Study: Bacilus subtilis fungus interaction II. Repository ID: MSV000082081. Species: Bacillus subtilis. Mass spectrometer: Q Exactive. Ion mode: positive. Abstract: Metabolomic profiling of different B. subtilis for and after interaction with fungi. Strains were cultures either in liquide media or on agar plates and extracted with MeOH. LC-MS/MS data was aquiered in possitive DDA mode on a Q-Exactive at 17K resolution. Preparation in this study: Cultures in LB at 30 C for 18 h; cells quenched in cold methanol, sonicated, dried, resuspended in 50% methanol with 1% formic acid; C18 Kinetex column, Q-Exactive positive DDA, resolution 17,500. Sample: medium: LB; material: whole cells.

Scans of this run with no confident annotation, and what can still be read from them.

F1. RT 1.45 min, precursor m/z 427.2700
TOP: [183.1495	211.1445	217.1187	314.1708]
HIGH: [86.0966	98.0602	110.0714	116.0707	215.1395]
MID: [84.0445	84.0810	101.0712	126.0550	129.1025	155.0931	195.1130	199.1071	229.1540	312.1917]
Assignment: By mass alone: 155.0931 C6H11N4O+, 129.1025 C6H13N2O+, 126.0550 C6H8NO2+, 116.0707 C5H10NO2+, 110.0714 C5H8N3+, 101.0712 C4H9N2O+, 98.0602 C5H8NO+, 86.0966 C5H12N+, 84.0810 C5H10N+, 84.0445 C4H6NO+. Often a marker: 110.0714 (histidine immonium), 86.0966 (leucine or isoleucine immonium); isomers are possible.

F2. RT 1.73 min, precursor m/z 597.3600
TOP: [129.1023 [C6H13N2O+]	229.1552 [C11H21N2O3+]]
HIGH: [84.0810 [C5H10N+]	86.0967 [C5H12N+]	110.0713 [C5H8N3+]	240.1344 [C11H18N3O3+]	310.1733	369.1782 [C16H25N4O6+]]
MID: [84.0445 [C4H6NO+]	132.1021 [C6H14NO2+]	183.1500 [C10H19N2O+]	195.1127 [C10H15N2O2+]	209.0923 [C10H13N2O3+]	213.1216 [C8H18N2NaO3+]	217.1180	222.1236 [C11H16N3O2+]	314.1712 [C14H24N3O5+]	351.1658	484.2446	510.2315]
Assignment: Tentatively Ile-Gly-Val, CCC(C)C(N)C(=O)NCC(=O)NC(C(=O)O)C(C)C or a related isomer (C13H25N3O4, [2M+Na]+). Likely class: Polypeptides. This ion alone may not settle the call. Estimated probability 0.51.

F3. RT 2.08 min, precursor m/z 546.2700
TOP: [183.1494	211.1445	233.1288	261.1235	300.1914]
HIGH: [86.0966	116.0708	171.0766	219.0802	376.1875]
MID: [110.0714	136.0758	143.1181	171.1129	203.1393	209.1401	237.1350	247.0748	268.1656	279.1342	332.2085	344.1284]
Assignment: By mass alone: 171.0766 C7H11N2O3+, 143.1181 C7H15N2O+, 136.0758 C8H10NO+, 116.0708 C5H10NO2+, 110.0714 C5H8N3+, 86.0966 C5H12N+. Often a marker: 86.0966 (leucine or isoleucine immonium); isomers are possible.

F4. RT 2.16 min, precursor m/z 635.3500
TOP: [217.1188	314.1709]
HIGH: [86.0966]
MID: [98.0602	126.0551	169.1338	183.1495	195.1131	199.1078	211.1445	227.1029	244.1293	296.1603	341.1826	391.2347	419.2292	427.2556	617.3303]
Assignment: By mass alone: 126.0551 C6H8NO2+, 86.0966 C5H12N+. Often a marker: 86.0966 (leucine or isoleucine immonium); isomers are possible.

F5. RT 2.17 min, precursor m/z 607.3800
TOP: [197.1288 [C10H17N2O2+]	213.1237 [C10H17N2O3+]	296.1967 [C15H26N3O3+]]
HIGH: [169.1338 [C9H17N2O+]	395.2658 [C20H35N4O4+]]
MID: [86.0966 [C5H12N+]	110.0715 [C5H8N3+]	116.0709 [C5H10NO2+]	129.1025 [C6H13N2O+]	312.1917 [C15H26N3O4+]	367.2715 [C19H35N4O3+]]
Assignment: Tentatively CC(C)C(NC(=O)C1CCCN1)C(=O)NC(C(=O)NC(C(=O)N1CCCC1C(=O)N1CCCC1C(=O)O)C(C)C)C(C)C or a related isomer (C30H50N6O7, [M+H]+). Likely class: Polypeptides. Estimated probability 0.64.
Possible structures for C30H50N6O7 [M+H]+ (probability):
CC(C)C(NC(=O)C1CCCN1)C(=O)NC(C(=O)NC(C(=O)N1CCCC1C(=O)N1CCCC1C(=O)O)C(C)C)C(C)C, p=64%
CC(C)C(N)C(=O)N1CCCC1C(=O)NC(C(=O)NC(C(=O)N1CCCC1C(=O)N1CCCC1C(=O)O)C(C)C)C(C)C (in silico), p=4%
other, p=32%

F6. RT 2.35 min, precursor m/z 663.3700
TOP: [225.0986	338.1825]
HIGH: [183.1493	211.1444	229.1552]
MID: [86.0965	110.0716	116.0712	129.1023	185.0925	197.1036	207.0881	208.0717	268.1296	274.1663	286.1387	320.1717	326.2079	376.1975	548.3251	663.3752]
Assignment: By mass alone: 129.1023 C6H13N2O+, 116.0712 C5H10NO2+, 110.0716 C5H8N3+, 86.0965 C5H12N+.

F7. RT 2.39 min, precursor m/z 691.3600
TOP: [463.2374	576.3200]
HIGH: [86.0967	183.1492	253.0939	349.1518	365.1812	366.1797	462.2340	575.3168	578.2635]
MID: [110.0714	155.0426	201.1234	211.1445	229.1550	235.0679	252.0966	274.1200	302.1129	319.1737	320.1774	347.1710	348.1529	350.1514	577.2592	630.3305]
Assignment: By mass alone: 110.0714 C5H8N3+, 86.0967 C5H12N+. Often a marker: 86.0967 (leucine or isoleucine immonium); isomers are possible.

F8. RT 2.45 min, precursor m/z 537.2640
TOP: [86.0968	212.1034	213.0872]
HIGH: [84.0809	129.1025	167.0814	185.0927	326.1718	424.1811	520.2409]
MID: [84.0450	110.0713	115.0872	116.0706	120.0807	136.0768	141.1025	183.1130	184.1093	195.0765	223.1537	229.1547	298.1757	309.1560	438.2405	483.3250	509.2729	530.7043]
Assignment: By mass alone: 141.1025 C7H13N2O+, 129.1025 C6H13N2O+, 120.0807 C8H10N+, 116.0706 C5H10NO2+, 115.0872 C5H11N2O+, 110.0713 C5H8N3+, 86.0968 C5H12N+, 84.0809 C5H10N+, 84.0450 C4H6NO+. Often a marker: 86.0968 (leucine or isoleucine immonium), 84.0809 (lysine or pipecolate immonium); isomers are possible.

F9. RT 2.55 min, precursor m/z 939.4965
TOP: [155.0819 [C7H11N2O2+]	183.1496 [C10H19N2O+]]
HIGH: [212.1036 [C9H14N3O3+]	217.1343 [C13H17N2O+]	252.1347 [C12H18N3O3+]	331.1621	337.2243 [C17H29N4O3+]	365.2203 [C19H25N8+]	695.3728	939.4862 [precursor]]
MID: [86.0966 [C5H12N+]	120.0815 [C8H10N+]	127.0873 [C6H11N2O+]	145.0906	149.8307	217.0817 [C8H13N2O5+]	240.1712 [C12H22N3O2+]	245.1273 [C12H15N5O+•]	313.1479	387.4655	408.4452	471.0973	524.2803	797.7836]
Assignment: Likely formula C45H66N10O12 ([M+H]+, ion C45H67N10O12+). Estimated probability 0.87.

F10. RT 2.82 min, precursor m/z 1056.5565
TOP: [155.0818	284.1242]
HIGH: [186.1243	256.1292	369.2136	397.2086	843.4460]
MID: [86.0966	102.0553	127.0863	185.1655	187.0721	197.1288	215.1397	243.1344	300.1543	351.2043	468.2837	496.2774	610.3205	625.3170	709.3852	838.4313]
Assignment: By mass alone: 155.0818 C7H11N2O2+, 86.0966 C5H12N+.

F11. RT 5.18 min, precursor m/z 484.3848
TOP: [89.0598 [C4H9O2+]	133.0861 [C6H13O3+]]
HIGH: [85.1015 [C6H13+]	177.1122 [C8H17O4+]	467.3568 [C24H51O8+ (loss of NH3)]]
MID: [229.2165 [C14H29O2+]	327.2029 [C14H31O8+ (loss of C10H23N)]]
Assignment: Tentatively CCCCCCCCCCOCCOCCOCCOCCOCCOCCOCCO or a related isomer (C24H50O8, [M+NH4]+). Likely class: Organooxygen compounds. Estimated probability 0.65.
Possible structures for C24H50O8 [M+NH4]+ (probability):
CCCCCCCCCCOCCOCCOCCOCCOCCOCCOCCO, p=65%
other, p=35%

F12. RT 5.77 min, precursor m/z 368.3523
TOP: [102.0916 [C5H12NO+]	311.2938 [C20H39O2+ (loss of C3H7N)]	368.3534 [precursor]]
MID: [83.0010	84.0809 [C5H10N+]	91.9309	113.0244	359.0110]
Assignment: Tentative composition C23H46NO2+. Estimated probability 0.80.

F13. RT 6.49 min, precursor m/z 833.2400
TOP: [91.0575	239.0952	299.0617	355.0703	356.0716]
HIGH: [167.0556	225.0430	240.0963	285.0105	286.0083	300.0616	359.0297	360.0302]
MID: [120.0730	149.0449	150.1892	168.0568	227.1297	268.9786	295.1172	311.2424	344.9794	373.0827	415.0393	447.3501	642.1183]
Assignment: Reads as siloxane background ion. Estimated probability 0.95.
